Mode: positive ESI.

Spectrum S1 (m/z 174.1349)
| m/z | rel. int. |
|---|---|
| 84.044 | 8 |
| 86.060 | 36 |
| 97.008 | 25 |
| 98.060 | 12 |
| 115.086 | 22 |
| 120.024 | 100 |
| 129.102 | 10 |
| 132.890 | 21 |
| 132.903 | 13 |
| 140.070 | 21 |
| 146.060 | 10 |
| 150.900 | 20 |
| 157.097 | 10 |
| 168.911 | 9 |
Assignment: The ion is C6H16N5O+. A better scan would help confirm this. Some main peaks are unassigned, so the spectrum may be mixed. Retention time: 38 s.

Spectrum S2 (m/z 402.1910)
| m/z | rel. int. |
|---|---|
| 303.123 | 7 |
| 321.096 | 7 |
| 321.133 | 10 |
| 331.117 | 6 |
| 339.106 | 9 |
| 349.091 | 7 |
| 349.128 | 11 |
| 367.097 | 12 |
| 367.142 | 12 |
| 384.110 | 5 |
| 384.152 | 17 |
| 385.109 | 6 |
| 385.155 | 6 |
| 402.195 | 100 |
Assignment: No confident formula. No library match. Retention time: 183 s.

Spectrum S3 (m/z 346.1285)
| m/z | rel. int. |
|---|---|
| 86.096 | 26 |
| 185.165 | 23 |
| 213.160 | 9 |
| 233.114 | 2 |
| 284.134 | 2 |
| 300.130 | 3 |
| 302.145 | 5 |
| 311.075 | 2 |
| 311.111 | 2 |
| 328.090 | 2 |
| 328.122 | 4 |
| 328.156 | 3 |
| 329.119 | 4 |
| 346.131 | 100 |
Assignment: Fragments with one fitting formula: 86.096 C5H12N+. Often a marker: 86.096 (leucine or isoleucine immonium); isomers are possible. No confident formula. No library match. Retention time: 123 s.

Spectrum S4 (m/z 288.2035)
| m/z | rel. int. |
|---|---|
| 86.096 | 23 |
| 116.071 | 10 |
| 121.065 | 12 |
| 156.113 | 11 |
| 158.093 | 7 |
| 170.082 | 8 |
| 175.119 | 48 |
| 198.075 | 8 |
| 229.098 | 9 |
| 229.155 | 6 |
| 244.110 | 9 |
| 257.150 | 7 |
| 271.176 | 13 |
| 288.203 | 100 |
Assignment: Likely isoleucylarginine, CCC(C)C(N)C(=O)NC(CCCN=C(N)N)C(=O)O or a close isomer (C12H25N5O3, [M+H]+). Retention time: 61 s.
Peak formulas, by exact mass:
86.096 C5H12N+
116.071 C5H10NO2+ (C7H16N4O lost)
121.065 C8H9O+ (C4H17N5O2 lost)
156.113 C7H14N3O+ (C5H12N2O2 lost)
158.093 C6H12N3O2+ (C6H14N2O lost)
170.082 C8H12NO3+ (C4H14N4 lost)
175.119 C6H15N4O2+ (C6H11NO lost)
229.155 C11H21N2O3+ (CH5N3 lost)
271.176 C12H23N4O3+ (NH3 lost)
288.203 C12H26N5O3+ (precursor)
Chance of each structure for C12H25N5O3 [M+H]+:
LR dipeptide, CC(C)CC(N)C(=O)NC(CCCN=C(N)N)C(=O)O (0.24)
isoleucylarginine, CCC(C)C(N)C(=O)NC(CCCN=C(N)N)C(=O)O (0.13)
other (0.63)

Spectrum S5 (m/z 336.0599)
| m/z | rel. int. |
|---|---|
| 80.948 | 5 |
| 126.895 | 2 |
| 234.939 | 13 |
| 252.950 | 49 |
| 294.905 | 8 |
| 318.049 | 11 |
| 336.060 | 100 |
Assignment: Likely inorganic or metal-containing ion. Retention time: 38 s.

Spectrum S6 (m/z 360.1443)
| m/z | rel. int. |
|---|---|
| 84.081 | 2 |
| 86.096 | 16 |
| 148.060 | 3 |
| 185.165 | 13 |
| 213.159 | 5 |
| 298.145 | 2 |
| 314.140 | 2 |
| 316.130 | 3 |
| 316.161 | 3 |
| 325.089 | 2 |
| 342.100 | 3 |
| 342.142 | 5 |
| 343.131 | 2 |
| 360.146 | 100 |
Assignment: Fragments with one fitting formula: 86.096 C5H12N+, 84.081 C5H10N+. Often a marker: 86.096 (leucine or isoleucine immonium); isomers are possible. No confident formula. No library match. Retention time: 124 s.

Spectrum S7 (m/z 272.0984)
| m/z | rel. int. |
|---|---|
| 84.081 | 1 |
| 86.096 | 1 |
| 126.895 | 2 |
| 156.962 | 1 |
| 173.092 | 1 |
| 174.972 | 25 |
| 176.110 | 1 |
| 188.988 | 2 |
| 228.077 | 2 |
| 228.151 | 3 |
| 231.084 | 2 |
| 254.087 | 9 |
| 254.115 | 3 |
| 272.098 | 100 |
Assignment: Precursor loses H2O to 254.087. No confident formula. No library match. Retention time: 41 s.

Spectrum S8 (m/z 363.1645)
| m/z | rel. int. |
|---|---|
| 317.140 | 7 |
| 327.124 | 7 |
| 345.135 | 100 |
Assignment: Best ion formula, uncertain: C15H24N4NaO5+. Another ion of the same compound would help confirm this. Some main peaks are unassigned, so the spectrum may be mixed. Retention time: 204 s.

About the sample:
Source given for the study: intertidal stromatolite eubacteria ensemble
MS platform: Q Exactive
Preparation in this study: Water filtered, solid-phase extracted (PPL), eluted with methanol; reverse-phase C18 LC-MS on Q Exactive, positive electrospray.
Site: S4
Material: pool water (dissolved organic matter)
Method: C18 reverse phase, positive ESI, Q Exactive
Setting: stromatolite barrage pool
Project: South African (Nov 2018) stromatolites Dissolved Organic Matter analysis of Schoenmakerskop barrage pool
